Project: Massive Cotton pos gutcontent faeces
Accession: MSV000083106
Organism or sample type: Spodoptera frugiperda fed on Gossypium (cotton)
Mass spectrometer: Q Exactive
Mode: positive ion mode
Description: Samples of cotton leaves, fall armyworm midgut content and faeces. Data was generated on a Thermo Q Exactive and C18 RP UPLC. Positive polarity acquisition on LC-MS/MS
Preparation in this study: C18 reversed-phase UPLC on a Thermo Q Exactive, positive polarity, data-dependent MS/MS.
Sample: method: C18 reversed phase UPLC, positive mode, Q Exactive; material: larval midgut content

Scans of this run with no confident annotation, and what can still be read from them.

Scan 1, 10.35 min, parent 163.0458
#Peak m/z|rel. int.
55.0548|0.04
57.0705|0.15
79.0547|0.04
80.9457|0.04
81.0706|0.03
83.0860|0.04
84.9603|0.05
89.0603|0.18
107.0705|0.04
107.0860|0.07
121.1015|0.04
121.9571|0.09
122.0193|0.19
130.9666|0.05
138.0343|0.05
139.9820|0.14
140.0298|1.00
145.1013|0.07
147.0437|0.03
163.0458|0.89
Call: No confident formula. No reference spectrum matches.

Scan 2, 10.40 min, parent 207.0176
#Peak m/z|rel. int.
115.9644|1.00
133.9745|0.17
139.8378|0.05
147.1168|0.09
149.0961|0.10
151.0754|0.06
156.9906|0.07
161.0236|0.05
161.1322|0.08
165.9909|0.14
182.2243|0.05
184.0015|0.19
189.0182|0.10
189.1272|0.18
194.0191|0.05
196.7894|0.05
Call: Reads as inorganic or metal-containing ion. A better scan would help confirm this. (p = 0.78)

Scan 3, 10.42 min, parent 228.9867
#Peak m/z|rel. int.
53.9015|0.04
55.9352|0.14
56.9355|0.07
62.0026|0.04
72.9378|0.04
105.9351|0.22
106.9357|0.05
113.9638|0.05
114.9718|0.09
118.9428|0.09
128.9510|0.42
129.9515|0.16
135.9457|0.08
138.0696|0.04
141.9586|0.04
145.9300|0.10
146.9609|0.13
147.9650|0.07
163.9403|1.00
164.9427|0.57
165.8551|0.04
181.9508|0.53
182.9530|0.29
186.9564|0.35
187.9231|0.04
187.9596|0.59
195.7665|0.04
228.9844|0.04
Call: Reads as inorganic or metal-containing ion. (p = 0.80)

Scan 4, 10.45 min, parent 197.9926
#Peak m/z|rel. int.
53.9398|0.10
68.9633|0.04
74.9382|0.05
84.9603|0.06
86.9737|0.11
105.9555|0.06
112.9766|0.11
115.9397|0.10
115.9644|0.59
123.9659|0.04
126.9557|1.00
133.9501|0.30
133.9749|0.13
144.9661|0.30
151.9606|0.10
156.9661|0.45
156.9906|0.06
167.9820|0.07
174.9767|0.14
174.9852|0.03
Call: Reads as inorganic or metal-containing ion. (p = 0.80)

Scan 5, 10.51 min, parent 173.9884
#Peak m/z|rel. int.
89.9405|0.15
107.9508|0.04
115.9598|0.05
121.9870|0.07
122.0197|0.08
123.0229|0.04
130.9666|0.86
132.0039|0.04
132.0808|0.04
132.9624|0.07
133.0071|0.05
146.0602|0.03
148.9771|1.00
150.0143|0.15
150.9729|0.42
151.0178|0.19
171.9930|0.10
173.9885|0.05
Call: Reads as inorganic or metal-containing ion. (p = 0.80)

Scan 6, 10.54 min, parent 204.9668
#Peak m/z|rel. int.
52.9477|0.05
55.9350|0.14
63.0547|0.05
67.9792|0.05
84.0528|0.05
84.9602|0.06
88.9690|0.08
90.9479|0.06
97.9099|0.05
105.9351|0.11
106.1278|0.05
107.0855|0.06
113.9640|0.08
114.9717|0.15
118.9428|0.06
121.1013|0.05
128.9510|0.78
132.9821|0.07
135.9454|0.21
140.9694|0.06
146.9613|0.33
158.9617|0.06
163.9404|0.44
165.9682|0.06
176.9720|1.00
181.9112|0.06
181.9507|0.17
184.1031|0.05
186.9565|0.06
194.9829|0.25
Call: Reads as inorganic or metal-containing ion. (p = 0.80)

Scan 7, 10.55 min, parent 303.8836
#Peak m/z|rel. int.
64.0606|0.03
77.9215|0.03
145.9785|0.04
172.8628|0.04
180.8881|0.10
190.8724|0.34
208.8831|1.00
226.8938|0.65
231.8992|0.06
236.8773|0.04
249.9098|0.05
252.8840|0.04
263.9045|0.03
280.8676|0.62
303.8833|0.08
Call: Reads as inorganic or metal-containing ion. (p = 0.80)

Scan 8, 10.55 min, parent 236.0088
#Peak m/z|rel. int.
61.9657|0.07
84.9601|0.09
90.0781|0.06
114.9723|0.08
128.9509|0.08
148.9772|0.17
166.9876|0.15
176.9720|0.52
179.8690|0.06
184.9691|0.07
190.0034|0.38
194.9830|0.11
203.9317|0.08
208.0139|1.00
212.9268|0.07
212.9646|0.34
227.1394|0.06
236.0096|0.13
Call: Reads as inorganic or metal-containing ion. (p = 0.80)

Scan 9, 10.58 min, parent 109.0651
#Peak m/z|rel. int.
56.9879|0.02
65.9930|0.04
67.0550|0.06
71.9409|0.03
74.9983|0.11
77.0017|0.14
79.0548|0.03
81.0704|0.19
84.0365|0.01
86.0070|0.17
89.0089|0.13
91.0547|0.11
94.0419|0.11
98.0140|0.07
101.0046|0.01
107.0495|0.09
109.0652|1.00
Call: C7H9O+; most likely C7H8O as [M+H]+. No structure assigned.

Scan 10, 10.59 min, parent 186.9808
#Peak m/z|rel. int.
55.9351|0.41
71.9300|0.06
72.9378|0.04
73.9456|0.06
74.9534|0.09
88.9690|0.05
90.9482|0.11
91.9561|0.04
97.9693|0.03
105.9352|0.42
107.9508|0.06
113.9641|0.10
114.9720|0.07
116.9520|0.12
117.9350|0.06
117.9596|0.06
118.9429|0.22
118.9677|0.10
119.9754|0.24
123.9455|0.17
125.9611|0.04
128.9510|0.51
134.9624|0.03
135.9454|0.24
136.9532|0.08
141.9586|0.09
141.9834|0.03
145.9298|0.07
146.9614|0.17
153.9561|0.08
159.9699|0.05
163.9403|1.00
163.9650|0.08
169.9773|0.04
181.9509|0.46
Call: Reads as inorganic or metal-containing ion. (p = 0.80)

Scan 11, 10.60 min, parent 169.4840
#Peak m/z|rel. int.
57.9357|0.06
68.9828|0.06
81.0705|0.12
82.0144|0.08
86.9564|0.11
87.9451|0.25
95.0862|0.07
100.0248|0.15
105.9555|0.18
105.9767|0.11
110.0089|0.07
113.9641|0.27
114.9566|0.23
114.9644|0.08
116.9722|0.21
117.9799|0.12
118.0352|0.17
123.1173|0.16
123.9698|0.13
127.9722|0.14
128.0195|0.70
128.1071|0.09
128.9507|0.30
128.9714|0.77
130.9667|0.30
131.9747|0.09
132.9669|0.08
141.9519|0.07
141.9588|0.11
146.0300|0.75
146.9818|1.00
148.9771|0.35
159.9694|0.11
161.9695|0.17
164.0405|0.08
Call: No confident formula. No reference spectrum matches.

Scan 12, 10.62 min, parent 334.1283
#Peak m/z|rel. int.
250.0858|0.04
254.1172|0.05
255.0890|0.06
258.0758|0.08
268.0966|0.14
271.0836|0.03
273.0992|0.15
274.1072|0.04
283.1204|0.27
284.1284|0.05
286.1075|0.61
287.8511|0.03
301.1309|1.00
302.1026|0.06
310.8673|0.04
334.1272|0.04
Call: Tentative composition C17H20NO6+.

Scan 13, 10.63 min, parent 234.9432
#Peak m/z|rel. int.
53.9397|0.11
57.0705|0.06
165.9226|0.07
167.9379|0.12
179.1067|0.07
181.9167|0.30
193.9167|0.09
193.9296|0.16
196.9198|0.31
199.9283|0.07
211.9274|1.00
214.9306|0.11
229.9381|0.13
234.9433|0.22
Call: Reads as inorganic or metal-containing ion. (p = 0.80)

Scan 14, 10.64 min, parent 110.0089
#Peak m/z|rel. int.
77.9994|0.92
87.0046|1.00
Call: Reads as magnesium adduct ion (MgC3H4NO2+). (p = 0.76)

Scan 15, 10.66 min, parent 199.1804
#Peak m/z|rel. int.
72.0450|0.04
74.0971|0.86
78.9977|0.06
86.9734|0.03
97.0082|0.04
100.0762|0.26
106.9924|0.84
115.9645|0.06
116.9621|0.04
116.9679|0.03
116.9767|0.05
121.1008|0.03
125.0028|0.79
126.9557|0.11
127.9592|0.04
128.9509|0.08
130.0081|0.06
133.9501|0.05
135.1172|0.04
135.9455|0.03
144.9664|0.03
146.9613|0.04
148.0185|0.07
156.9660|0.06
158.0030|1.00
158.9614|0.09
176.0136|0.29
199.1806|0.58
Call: Tentative composition C11H23N2O+. Some main peaks are unassigned, so the spectrum may be mixed.
